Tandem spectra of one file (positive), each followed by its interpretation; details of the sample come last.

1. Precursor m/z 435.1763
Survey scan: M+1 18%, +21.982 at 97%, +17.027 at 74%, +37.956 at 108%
51.054 [13] 57.034 [23][C3H5O+]
62.020 [12] 75.045 [49][C3H7O2+]
93.056 [100][C3H9O3+] 122.138 [15]
132.044 [43][C8H6NO+] 213.182 [14]
232.266 [16] 269.091 [17][C12H15NO6+•]
343.128 [16][C15H21NO8+•]
Ion formula probably C21H27N2O8+. Confidence 0.63. RT 41.0 min. Collision energy 30.
Ranked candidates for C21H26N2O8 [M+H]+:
O=C(Nc1ccc(Cc2ccc(NC(=O)OCC(O)CO)cc2)cc1)OCC(O)CO (in silico), p=0.18
something else, p=0.82

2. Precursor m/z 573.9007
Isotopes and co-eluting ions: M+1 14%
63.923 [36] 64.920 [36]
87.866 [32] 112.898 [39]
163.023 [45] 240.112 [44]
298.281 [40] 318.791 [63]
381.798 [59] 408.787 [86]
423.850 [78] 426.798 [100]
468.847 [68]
Likely inorganic or metal-containing ion. Confidence 0.65. RT 41.0 min. Collision energy 30.

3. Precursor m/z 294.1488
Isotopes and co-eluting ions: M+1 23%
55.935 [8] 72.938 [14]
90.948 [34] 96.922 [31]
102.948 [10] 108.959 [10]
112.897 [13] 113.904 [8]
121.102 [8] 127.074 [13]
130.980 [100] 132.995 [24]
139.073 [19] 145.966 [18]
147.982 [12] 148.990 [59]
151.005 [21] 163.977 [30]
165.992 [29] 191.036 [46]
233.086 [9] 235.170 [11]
Probably not a sample metabolite as such: iron adduct ion, FeC12H30O4+. Confidence 0.83. RT 41.0 min. Collision energy 30.

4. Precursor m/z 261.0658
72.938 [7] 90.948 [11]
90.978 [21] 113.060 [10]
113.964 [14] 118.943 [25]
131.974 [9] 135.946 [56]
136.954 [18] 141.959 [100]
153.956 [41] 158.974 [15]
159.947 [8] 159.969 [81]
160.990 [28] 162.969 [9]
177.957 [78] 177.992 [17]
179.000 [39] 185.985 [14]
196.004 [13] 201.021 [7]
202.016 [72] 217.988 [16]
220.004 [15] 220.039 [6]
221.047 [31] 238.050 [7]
Probably not a sample metabolite as such: iron adduct ion, FeC9H19NO4+. Confidence 0.83. RT 41.0 min. Collision energy 30.

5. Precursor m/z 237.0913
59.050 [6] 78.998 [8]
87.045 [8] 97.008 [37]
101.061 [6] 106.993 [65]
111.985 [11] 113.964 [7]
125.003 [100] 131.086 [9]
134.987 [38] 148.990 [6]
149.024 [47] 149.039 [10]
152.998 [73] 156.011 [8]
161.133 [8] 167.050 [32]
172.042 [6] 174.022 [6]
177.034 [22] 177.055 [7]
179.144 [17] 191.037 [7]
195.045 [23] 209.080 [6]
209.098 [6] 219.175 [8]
No confident formula. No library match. The spectrum may be mixed. RT 41.1 min. Collision energy 30.

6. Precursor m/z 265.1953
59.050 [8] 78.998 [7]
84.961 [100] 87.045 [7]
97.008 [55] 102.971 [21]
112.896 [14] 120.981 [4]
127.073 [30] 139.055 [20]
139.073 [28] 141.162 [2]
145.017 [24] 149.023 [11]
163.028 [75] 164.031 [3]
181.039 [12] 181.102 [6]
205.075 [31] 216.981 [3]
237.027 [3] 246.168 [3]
No confident formula. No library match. The spectrum may be mixed. RT 41.1 min. Collision energy 30.

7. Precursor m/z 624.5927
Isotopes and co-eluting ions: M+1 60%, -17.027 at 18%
57.034 [40][C3H5O+] 57.071 [38][C4H9+]
71.086 [56][C5H11+] 85.102 [44][C6H13+]
337.273 [100] 386.335 [35]
573.262 [37]
Ion formula probably C39H78NO4+. Confidence 0.86. RT 41.1 min. Collision energy 30.

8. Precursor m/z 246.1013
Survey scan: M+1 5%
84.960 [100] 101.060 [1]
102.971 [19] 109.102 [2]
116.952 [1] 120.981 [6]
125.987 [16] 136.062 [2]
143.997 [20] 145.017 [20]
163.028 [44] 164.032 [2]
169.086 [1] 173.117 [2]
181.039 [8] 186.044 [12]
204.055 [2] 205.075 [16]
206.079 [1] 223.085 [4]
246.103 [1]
Probably not a sample metabolite as such: calcium adduct ion, CaC9H20NO4+. Confidence 0.85. RT 41.1 min. Collision energy 30.

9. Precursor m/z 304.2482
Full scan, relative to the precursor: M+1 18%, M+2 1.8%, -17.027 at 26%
55.055 [1] 69.071 [30][C5H9+]
70.074 [1] 71.050 [2]
89.061 [1] 111.117 [100][C8H15+]
112.121 [8] 199.170 [7][C12H23O2+]
200.173 [1]
[M+NH4]+ of C16H30O4, probably 2,2,4-Trimethyl-1,3-pentadienol diisobutyrate, CC(C)C(=O)OCC(C)(C)C(OC(=O)C(C)C)C(C)C. Likely class: Carboxylic acids and derivatives. Confidence 0.87. RT 41.1 min. Collision energy 30.
Ranked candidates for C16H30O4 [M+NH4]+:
2,2,4-Trimethyl-1,3-pentadienol diisobutyrate, CC(C)C(=O)OCC(C)(C)C(OC(=O)C(C)C)C(C)C, p=0.87
(3-butanoyloxy-2,2,4-trimethylpentyl) butanoate, CCCC(=O)OCC(C)(C)C(OC(=O)CCC)C(C)C, p=0.04
something else, p=0.09

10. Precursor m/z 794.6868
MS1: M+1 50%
59.947 [21] 67.055 [37][C5H7+]
81.070 [40][C6H9+] 95.086 [22][C7H11+]
108.917 [23] 109.102 [100][C8H13+]
121.101 [28][C9H13+] 137.096 [20][C9H13O+]
150.829 [23] 155.107 [24][C9H15O2+]
173.118 [43][C9H17O3+] 188.971 [20]
202.922 [20] 203.761 [23]
450.852 [25] 493.387 [43]
495.405 [42][C30H55O5+] 605.549 [45]
708.691 [24]
Ion formula probably C48H92NO7+. Confidence 0.66. RT 41.1 min. Collision energy 30.

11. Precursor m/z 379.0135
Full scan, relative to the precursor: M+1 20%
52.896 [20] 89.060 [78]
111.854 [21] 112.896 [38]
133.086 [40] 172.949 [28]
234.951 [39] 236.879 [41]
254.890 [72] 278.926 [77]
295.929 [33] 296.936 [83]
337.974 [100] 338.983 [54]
Likely inorganic or metal-containing ion. Confidence 0.80. RT 41.1 min. Collision energy 30.

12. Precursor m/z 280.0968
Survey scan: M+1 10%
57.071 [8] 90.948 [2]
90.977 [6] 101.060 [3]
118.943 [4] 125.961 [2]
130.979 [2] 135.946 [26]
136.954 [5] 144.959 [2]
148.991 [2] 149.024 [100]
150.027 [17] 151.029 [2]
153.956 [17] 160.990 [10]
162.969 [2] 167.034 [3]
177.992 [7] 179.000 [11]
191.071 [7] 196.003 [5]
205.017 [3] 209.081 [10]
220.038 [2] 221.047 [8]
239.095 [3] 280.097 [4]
Formula candidates: C17H14NO3+ 0.52. Top candidate: [M+H]+ of C17H13NO3. Under C17H14NO3+: peaks explained: 191.071 C11H11O3+, 149.024 C8H5O3+. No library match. RT 41.2 min. Collision energy 30.

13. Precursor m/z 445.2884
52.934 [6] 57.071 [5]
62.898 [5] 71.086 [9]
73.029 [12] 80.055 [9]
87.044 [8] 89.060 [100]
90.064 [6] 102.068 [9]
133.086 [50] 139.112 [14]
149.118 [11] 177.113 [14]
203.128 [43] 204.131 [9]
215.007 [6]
No confident formula. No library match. The spectrum may be mixed. RT 41.2 min. Collision energy 30.

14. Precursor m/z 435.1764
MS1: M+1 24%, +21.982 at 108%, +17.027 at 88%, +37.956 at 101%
57.034 [33][C3H5O+] 57.986 [16]
70.052 [14] 75.045 [53][C3H7O2+]
93.055 [100][C3H9O3+] 106.066 [27][C7H8N+]
132.045 [56][C8H6NO+] 225.102 [22][C14H13N2O+]
239.180 [18][C18H23+] 408.142 [21]
Ion formula probably C21H27N2O8+. Confidence 0.63. RT 41.3 min. Collision energy 30.
Ranked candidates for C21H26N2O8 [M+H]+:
O=C(Nc1ccc(Cc2ccc(NC(=O)OCC(O)CO)cc2)cc1)OCC(O)CO (in silico), p=0.18
something else, p=0.82

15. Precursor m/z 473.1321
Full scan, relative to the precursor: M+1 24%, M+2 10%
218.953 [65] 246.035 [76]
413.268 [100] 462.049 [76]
Composition C21H26KN2O8+; not identified further. Another ion of the same compound would help confirm this. Some main peaks are unassigned, so the spectrum may be mixed. RT 41.3 min. Collision energy 30.

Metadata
Source given for the study: Reticulitermes speratus
MS platform: Q Exactive
Sample metadata: sex: female; isolate: SQMC_MT548; tissue: Secondary queen midgut content
Repository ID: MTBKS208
